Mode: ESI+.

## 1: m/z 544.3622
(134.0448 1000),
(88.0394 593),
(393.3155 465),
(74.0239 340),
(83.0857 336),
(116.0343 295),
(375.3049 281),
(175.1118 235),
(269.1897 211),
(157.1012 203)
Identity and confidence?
Best ion formula, uncertain: C32H50NO6+. Eluted at 10.9 min.
Peak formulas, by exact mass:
  m/z 74.0239 C2H4NO2+
  m/z 83.0857 C6H11+
  m/z 88.0394 C3H6NO2+
  m/z 116.0343 C4H6NO3+
  m/z 134.0448 C4H8NO4+
  m/z 157.1012 C12H13+
  m/z 175.1118 C12H15O+
  m/z 269.1897 C19H25O+
  m/z 375.3049 C28H39+
  m/z 393.3155 C28H41O+

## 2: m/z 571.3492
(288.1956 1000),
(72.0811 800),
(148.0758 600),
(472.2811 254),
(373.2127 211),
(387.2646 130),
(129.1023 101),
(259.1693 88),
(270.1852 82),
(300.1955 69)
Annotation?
Low-mass fragments fit 129.1023 C6H13N2O+, 72.0811 C4H10N+. Candidate ion formulas, none certain: C31H47N4O6+ 0.35. Eluted at 10.9 min.

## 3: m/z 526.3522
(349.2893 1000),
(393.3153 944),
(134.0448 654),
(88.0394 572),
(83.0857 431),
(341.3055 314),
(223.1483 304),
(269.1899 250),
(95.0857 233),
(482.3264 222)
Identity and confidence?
Best ion formula, uncertain: C32H48NO5+. This ion alone may not settle the call. Eluted at 11.0 min.
Peak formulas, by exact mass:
  m/z 83.0857 C6H11+
  m/z 88.0394 C3H6NO2+
  m/z 95.0857 C7H11+
  m/z 134.0448 C4H8NO4+
  m/z 223.1483 C17H19+
  m/z 269.1899 C19H25O+
  m/z 341.3055 C21H41O3+
  m/z 349.2893 C26H37+
  m/z 393.3153 C28H41O+
  m/z 482.3264 C30H44NO4+ (loss of C2H4O)

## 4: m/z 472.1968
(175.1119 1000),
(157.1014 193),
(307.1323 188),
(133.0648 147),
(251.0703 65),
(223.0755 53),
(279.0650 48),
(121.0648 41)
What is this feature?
Tentatively COC(=O)C1(Cc2ccc(O)c(CC=C(C)C)c2)OC(=O)C(OC)=C1c1ccc(O)c(O)c1 (C25H26O8, [M+NH4]+). Eluted at 11.1 min.
Peak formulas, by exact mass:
  m/z 121.0648 C8H9O+
  m/z 133.0648 C9H9O+
  m/z 157.1014 C12H13+
  m/z 175.1119 C12H15O+
  m/z 223.0755 C15H11O2+
  m/z 251.0703 C16H11O3+
  m/z 279.0650 C17H11O4+
  m/z 307.1323 C20H19O3+
Candidates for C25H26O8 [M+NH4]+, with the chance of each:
  COC(=O)C1(Cc2ccc(O)c(CC=C(C)C)c2)OC(=O)C(OC)=C1c1ccc(O)c(O)c1, p=55%
  COC(=O)C1(Cc2ccc3c(c2)CCC(C)(C)O3)OC(=O)C(OC)=C1c1ccc(O)c(O)c1 (in silico), p=7%
  something else, p=38%

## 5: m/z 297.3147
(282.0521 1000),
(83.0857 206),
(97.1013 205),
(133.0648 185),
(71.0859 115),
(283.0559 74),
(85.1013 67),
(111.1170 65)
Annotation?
Low-mass fragments fit 111.1170 C8H15+, 97.1013 C7H13+, 85.1013 C6H13+, 83.0857 C6H11+, 71.0859 C5H11+. Eluted at 11.0 min.

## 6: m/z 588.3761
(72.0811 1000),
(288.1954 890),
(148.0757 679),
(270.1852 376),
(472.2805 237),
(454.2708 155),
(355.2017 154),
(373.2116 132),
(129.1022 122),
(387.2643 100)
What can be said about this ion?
Low-mass fragments fit 129.1022 C6H13N2O+, 72.0811 C4H10N+. Candidate ion formulas, none certain: C31H50N5O6+ 0.43. Eluted at 11.0 min.

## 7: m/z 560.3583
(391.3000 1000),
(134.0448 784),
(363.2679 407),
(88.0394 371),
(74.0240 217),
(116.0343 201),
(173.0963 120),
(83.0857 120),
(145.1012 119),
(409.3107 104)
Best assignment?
C32H50NO7+; most likely C32H49NO7 as [M+H]+. No structure assigned. Eluted at 11.0 min.
Peak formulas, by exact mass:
  m/z 74.0240 C2H4NO2+
  m/z 83.0857 C6H11+
  m/z 88.0394 C3H6NO2+
  m/z 116.0343 C4H6NO3+
  m/z 134.0448 C4H8NO4+
  m/z 145.1012 C11H13+
  m/z 173.0963 C12H13O+
  m/z 363.2679 C26H35O+
  m/z 391.3000 C28H39O+
  m/z 409.3107 C28H41O2+

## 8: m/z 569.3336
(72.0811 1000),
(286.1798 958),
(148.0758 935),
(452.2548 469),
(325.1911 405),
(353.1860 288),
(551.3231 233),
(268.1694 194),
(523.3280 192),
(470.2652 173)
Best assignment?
C31H45N4O6+; most likely C31H44N4O6 as [M+H]+. No structure assigned. Eluted at 11.0 min.
Peak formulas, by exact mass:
  m/z 72.0811 C4H10N+
  m/z 148.0758 C9H10NO+
  m/z 268.1694 C18H22NO+
  m/z 286.1798 C18H24NO2+
  m/z 325.1911 C20H25N2O2+
  m/z 353.1860 C21H25N2O3+
  m/z 452.2548 C26H34N3O4+
  m/z 470.2652 C26H36N3O5+ (loss of C5H9NO)
  m/z 523.3280 C30H43N4O4+ (loss of CH2O2)
  m/z 551.3231 C31H43N4O5+ (loss of H2O)

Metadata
Sample origin: Penicillium
Instrument: Q Exactive
Preparation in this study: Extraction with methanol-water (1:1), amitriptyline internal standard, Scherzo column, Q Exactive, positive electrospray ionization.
Material: fungal Mycelia
Method: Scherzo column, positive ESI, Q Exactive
Time: 1 month
Extract: methanol-water (1:1)
Title: Tomato Endophyte Positive Mode
